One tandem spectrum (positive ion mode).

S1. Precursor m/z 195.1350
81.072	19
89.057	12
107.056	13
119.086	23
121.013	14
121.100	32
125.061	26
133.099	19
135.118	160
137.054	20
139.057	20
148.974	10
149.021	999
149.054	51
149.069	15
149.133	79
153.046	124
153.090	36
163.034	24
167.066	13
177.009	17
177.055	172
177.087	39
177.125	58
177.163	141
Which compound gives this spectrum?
Tentative composition C12H19O2+. The call may need more than this one scan. Elutes at 878 s.

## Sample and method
Source: Aspergillus sydowii
Acquired on: TripleTOF 5600
Preparation in this study: Cell-free supernatant lyophilized, extracted with cold acetone, resuspended in water:acetonitrile 95:5. Phenyl-Hexyl nanoLC, TripleTOF 5600+ ESI positive, data-dependent acquisition.
Sample: material: culture supernatant; strain: EXF-12860; method: TripleTOF 5600+ positive, Phenyl-Hexyl nanoLC; treatment: 5.13 M NaCl; time: 4 days
Title: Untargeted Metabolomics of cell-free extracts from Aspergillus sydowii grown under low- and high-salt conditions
